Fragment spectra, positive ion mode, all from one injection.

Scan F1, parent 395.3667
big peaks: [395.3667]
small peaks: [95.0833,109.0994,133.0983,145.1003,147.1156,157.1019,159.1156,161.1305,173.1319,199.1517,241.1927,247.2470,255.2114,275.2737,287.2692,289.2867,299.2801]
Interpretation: The ion is C29H47+. This scan alone may not settle the call. Retention 8.7 min.
Assigned peaks: 395.3667 C29H47+ precursor; 289.2867 C21H37+ (C8H10 lost); 275.2737 C20H35+ (C9H12 lost); 255.2114 C19H27+ (C10H20 lost); 241.1927 C18H25+ (C11H22 lost); 173.1319 C13H17+; 161.1305 C12H17+; 159.1156 C12H15+; 147.1156 C11H15+; 145.1003 C11H13+

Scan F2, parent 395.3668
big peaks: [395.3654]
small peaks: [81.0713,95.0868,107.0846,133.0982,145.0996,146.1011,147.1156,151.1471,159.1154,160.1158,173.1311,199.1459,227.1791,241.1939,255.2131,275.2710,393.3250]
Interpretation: The ion is C29H47+. Retention 8.8 min.

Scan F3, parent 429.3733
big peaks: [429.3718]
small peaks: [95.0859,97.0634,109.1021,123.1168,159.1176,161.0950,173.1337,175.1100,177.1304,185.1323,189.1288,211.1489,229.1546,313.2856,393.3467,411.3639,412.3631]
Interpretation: The ion is C29H49O2+. This scan alone may not settle the call. Retention 8.9 min.

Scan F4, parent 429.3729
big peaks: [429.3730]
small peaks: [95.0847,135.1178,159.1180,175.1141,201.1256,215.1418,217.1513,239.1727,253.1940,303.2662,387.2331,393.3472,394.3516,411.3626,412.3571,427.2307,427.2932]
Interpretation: The ion is C29H49O2+. Retention 9.0 min.

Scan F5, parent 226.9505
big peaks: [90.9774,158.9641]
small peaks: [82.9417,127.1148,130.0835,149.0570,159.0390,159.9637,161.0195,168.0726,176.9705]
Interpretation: Probably not a sample metabolite as such: salt cluster ion, C3HO4F3Na3+. This scan alone may not settle the call. Retention 9.8 min.

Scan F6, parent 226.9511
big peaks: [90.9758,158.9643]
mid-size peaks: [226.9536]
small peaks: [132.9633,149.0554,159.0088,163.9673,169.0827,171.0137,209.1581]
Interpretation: Likely inorganic or metal-containing ion. Retention 9.9 min.

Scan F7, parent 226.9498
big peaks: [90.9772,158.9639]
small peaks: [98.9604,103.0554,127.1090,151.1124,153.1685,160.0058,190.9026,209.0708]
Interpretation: Probably not a sample metabolite as such: salt cluster ion, C3H3O6Na4+. This scan alone may not settle the call. Retention 10.0 min.

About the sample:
Organism listed for the study: Homo sapiens
Mass spectrometer: maXis
Preparation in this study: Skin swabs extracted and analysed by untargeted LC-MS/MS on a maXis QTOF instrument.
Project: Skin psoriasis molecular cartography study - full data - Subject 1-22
